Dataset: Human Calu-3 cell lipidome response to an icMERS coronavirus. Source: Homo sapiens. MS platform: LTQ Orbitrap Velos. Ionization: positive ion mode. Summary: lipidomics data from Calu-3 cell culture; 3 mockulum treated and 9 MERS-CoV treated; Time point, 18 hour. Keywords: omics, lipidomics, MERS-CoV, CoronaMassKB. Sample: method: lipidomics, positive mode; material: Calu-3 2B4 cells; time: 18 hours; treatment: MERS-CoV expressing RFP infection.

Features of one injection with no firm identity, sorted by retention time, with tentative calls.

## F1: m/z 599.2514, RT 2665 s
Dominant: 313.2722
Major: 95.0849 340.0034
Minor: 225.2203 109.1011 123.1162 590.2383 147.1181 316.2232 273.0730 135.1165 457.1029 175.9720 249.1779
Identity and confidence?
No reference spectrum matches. Formula: undetermined. Fragments with one fitting formula: 135.1165 C10H15+, 123.1162 C9H15+, 109.1011 C8H13+, 95.0849 C7H11+.

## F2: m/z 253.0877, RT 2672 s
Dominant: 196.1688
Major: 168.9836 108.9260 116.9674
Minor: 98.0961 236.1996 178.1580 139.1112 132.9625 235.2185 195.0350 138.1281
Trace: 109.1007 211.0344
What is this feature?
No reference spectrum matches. Formula: undetermined. Fragments with one fitting formula: 139.1112 C9H15O+, 109.1007 C8H13+.

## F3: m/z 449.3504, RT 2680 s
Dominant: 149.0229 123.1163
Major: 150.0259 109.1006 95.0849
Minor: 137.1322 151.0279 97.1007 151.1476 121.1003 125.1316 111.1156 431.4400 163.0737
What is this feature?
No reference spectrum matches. Formula: undetermined. Fragments with one fitting formula: 151.1476 C11H19+, 137.1322 C10H17+, 125.1316 C9H17+, 123.1163 C9H15+, 121.1003 C9H13+, 109.1006 C8H13+, 97.1007 C7H13+, 95.0849 C7H11+.

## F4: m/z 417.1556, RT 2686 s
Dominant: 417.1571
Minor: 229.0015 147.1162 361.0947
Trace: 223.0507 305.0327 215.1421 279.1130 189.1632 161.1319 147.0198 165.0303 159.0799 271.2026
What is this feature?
Tentatively CC(C)(C)c1ccc(OP2OCC3(COP(O)OC3)CO2)c(C(C)(C)C)c1 or a related isomer (C19H30O6P2, [M+H]+).
Chance of each structure for C19H30O6P2 [M+H]+: CC(C)(C)c1ccc(OP2OCC3(COP(O)OC3)CO2)c(C(C)(C)C)c1: 35%; something else: 65%
Annotated peaks: 147.0198 C5H8O3P+; 147.1162 C11H15+; 159.0799 C11H11O+; 161.1319 C12H17+; 189.1632 C14H21+; 215.1421 C15H19O+; 223.0507 C11H12O3P+ loss of C8H19O3P; 229.0015 C5H11O6P2+ loss of C14H20; 279.1130 C15H20O3P+ loss of C4H11O3P; 305.0327 C11H15O6P2+ loss of C8H16; 361.0947 C15H23O6P2+ loss of C4H8; 417.1571 C19H31O6P2+ (precursor)

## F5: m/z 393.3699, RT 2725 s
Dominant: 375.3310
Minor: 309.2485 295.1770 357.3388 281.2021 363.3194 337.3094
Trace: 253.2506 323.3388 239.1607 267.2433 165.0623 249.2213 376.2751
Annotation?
Best ion formula, uncertain: C26H49O2+. This scan alone may not settle the call. Much of the strong signal is not assigned to this ion.

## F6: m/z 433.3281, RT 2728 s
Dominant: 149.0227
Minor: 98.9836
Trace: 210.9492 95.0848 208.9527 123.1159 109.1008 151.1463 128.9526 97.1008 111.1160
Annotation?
Best ion formula, uncertain: C27H45O4+.
Chance of each structure for C27H44O4 [M+H]+: 2-O-decyl 1-O-nonyl benzene-1,2-dicarboxylate, CCCCCCCCCCOC(=O)c1ccccc1C(=O)OCCCCCCCCC: 16%; something else: 84%
Annotated peaks: 149.0227 C8H5O3+

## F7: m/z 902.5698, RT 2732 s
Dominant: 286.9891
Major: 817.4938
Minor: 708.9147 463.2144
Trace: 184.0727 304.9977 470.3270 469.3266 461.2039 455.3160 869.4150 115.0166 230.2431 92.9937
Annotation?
Best ion formula, uncertain: C47H85NO13P+. Another ion of the same compound would help confirm this.
Annotated peaks: 184.0727 C5H15NO4P+; 469.3266 C23H50O7P+

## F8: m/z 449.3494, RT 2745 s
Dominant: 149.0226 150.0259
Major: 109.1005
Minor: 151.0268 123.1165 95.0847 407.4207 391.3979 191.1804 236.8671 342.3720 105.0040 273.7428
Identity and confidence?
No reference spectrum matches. Formula: undetermined. Fragments with one fitting formula: 123.1165 C9H15+, 109.1005 C8H13+, 95.0847 C7H11+.

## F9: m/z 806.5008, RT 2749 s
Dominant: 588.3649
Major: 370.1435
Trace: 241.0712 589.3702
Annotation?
Best ion formula, uncertain: C48H69N3NaO6+. This scan alone may not settle the call.
Chance of each structure for C48H69N3O6 [M+Na]+: Irganox 3114, CC(C)(C)c1cc(Cn2c(=O)n(Cc3cc(C(C)(C)C)c(O)c(C(C)(C)C)c3)c(=O)n(Cc3cc(C(C)(C)C)c(O)c(C(C)(C)C)c3)c2=O)cc(C(C)(C)C)c1O: 12%; something else: 88%
Annotated peaks: 370.1435 C24H20NO3+

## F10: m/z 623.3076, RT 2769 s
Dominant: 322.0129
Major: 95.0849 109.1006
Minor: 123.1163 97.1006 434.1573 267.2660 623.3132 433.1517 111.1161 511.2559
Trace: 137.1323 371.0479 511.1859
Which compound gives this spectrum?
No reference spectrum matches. Formula: undetermined. Fragments with one fitting formula: 137.1323 C10H17+, 123.1163 C9H15+, 111.1161 C8H15+, 109.1006 C8H13+, 97.1006 C7H13+, 95.0849 C7H11+.

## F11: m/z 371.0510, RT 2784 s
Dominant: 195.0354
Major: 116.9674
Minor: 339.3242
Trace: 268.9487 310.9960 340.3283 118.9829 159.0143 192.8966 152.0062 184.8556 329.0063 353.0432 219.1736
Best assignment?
Reads as metal adduct ion.

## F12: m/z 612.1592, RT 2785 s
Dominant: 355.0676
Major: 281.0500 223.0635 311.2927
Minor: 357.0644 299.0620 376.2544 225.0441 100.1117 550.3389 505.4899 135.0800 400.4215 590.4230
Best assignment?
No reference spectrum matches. Formula: undetermined. Fragments with one fitting formula: 135.0800 C9H11O+, 100.1117 C6H14N+.

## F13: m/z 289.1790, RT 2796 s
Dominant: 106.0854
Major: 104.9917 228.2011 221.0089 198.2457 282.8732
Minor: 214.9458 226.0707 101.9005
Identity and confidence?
Best ion formula, uncertain: C18H25O3+. This scan alone may not settle the call.

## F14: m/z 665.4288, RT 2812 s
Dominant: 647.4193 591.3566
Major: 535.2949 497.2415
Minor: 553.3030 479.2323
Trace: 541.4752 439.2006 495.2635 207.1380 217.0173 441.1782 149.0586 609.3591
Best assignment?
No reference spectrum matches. Candidate ion formulas, none certain: C43H57N2O4+ (82% of fragment height). Mass differences fit H2O to 647.4193.

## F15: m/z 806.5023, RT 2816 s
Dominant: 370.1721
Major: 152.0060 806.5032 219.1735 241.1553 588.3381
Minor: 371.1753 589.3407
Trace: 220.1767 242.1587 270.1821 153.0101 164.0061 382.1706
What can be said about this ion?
Ion C48H69N3NaO6+, likely [M+Na]+ of C48H69N3O6; structure open. Class: Benzene and substituted derivatives.
Chance of each structure for C48H69N3O6 [M+Na]+: Irganox 3114, CC(C)(C)c1cc(Cn2c(=O)n(Cc3cc(C(C)(C)C)c(O)c(C(C)(C)C)c3)c(=O)n(Cc3cc(C(C)(C)C)c(O)c(C(C)(C)C)c3)c2=O)cc(C(C)(C)C)c1O: 30%; something else: 70%
Annotated peaks: 152.0060 C3H3N3NaO3+; 219.1735 C15H23O+; 241.1553 C15H22NaO+; 370.1721 C18H25N3NaO4+; 588.3381 C33H47N3NaO5+; 806.5032 C48H69N3NaO6+ (precursor)

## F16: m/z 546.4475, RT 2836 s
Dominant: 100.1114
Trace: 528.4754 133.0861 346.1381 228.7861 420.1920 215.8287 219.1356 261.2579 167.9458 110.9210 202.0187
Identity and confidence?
Best ion formula, uncertain: C34H60NO4+. This scan alone may not settle the call.
Annotated peaks: 100.1114 C6H14N+

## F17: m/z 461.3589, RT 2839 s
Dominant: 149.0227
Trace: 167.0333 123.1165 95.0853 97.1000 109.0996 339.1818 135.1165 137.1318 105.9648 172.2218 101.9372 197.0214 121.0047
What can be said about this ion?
Tentatively 1-O-decyl 2-O-(9-methyldecyl) benzene-1,2-dicarboxylate, CCCCCCCCCCOC(=O)c1ccccc1C(=O)OCCCCCCCCC(C)C or a related isomer (C29H48O4, [M+H]+).
Chance of each structure for C29H48O4 [M+H]+: 1-O-decyl 2-O-undecyl benzene-1,2-dicarboxylate, CCCCCCCCCCCOC(=O)c1ccccc1C(=O)OCCCCCCCCCC: 25%; CCCCCCCCCCCCCCOC(=O)c1ccccc1C(=O)OC(C(C)C)C(C)C: 4%; 2-O-heptan-2-yl 1-O-tetradecyl benzene-1,2-dicarboxylate, CCCCCCCCCCCCCCOC(=O)c1ccccc1C(=O)OC(C)CCCCC: 3%; 1-O-decyl 2-O-(9-methyldecyl) benzene-1,2-dicarboxylate, CCCCCCCCCCOC(=O)c1ccccc1C(=O)OCCCCCCCCC(C)C: 3%; something else: 65%
Annotated peaks: 149.0227 C8H5O3+; 167.0333 C8H7O4+

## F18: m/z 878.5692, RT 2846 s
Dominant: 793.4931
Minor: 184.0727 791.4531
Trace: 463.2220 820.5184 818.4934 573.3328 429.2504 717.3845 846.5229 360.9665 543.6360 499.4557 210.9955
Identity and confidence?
Best ion formula, uncertain: C45H85NO13P+. Another ion of the same compound would help confirm this.

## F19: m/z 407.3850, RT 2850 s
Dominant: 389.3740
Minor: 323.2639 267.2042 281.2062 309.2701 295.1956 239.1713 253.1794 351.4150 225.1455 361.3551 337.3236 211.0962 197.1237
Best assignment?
Composition C27H51O2+; not identified further. This scan alone may not settle the call. Much of the strong signal is not assigned to this ion.

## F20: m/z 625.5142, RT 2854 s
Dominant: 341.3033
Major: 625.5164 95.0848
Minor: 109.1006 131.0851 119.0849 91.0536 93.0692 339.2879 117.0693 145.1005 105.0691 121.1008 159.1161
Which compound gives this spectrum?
Best ion formula, uncertain: C41H69O4+.
Annotated peaks: 91.0536 C7H7+; 93.0692 C7H9+; 95.0848 C7H11+; 105.0691 C8H9+; 109.1006 C8H13+; 117.0693 C9H9+; 119.0849 C9H11+; 121.1008 C9H13+; 131.0851 C10H11+; 145.1005 C11H13+; 159.1161 C12H15+; 339.2879 C21H39O3+; 341.3033 C21H41O3+; 625.5164 C41H69O4+ (precursor)

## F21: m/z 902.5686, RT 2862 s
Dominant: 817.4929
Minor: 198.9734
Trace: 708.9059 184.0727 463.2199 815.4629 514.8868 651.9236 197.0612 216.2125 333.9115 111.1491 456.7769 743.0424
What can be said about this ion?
Best ion formula, uncertain: C47H85NO13P+. Another ion of the same compound would help confirm this.

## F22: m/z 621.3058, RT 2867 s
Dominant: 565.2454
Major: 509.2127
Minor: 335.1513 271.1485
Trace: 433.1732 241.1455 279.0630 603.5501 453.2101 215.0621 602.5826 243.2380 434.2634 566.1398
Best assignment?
Ion C33H51O7P2+, likely [M+H]+ of C33H50O7P2; structure open. Class: Benzene and substituted derivatives. This scan alone may not settle the call.
Chance of each structure for C33H50O7P2 [M+H]+: CC(C)(C)c1ccc(OP2OCC3(CO2)COP(=O)(Oc2ccc(C(C)(C)C)cc2C(C)(C)C)OC3)c(C(C)(C)C)c1: 29%; CC(C)(C)c1ccc(OP2(=O)OCC3(CO2)COP(=O)(c2ccc(C(C)(C)C)cc2C(C)(C)C)OC3)c(C(C)(C)C)c1 (in silico): 3%; something else: 68%
Annotated peaks: 279.0630 C17H11O4+; 335.1513 C15H29O4P2+; 565.2454 C29H43O7P2+ loss of C4H8

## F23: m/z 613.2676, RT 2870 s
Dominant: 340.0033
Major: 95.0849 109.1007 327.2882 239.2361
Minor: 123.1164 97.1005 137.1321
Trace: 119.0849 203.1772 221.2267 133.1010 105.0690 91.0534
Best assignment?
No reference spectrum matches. Formula: undetermined. Fragments with one fitting formula: 137.1321 C10H17+, 133.1010 C10H13+, 123.1164 C9H15+, 119.0849 C9H11+, 109.1007 C8H13+, 105.0690 C8H9+, 97.1005 C7H13+, 95.0849 C7H11+, 91.0534 C7H7+.

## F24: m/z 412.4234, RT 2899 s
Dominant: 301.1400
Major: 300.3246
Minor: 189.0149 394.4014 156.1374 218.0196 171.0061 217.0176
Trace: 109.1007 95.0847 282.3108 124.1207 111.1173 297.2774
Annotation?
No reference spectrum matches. Formula: undetermined. Fragments with one fitting formula: 109.1007 C8H13+, 95.0847 C7H11+.

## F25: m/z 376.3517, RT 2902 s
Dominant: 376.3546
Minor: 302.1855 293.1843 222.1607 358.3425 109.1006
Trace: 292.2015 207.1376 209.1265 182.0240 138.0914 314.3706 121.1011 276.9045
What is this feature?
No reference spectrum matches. Formula: undetermined. Mass differences fit H2O to 358.3425. Fragments with one fitting formula: 138.0914 C8H12NO+, 121.1011 C9H13+, 109.1006 C8H13+.

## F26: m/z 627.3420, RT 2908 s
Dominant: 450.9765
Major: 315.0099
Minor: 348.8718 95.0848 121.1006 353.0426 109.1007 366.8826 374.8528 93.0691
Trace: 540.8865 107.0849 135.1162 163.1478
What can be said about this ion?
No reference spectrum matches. Formula: undetermined. Fragments with one fitting formula: 163.1478 C12H19+, 135.1162 C10H15+, 121.1006 C9H13+, 109.1007 C8H13+, 107.0849 C8H11+, 95.0848 C7H11+, 93.0691 C7H9+.

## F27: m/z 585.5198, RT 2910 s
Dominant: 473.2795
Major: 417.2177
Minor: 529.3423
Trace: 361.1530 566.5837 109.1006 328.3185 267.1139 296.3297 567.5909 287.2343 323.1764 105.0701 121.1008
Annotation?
Best ion formula, uncertain: C39H69O3+. Another ion of the same compound would help confirm this. Much of the strong signal is not assigned to this ion.

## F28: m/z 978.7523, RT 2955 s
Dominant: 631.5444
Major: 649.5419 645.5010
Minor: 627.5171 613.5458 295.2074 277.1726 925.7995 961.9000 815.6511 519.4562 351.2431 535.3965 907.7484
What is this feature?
Best ion formula, uncertain: C57H104NO11+. This scan alone may not settle the call.

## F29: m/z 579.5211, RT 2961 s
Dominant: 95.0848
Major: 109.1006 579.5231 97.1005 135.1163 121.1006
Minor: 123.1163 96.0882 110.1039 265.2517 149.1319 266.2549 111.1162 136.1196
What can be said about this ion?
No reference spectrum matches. Candidate ion formulas, none certain: C39H67N2O+ (67% of fragment height). Fragments with one fitting formula: 149.1319 C11H17+, 135.1163 C10H15+, 123.1163 C9H15+, 121.1006 C9H13+, 111.1162 C8H15+, 109.1006 C8H13+, 97.1005 C7H13+, 95.0848 C7H11+.
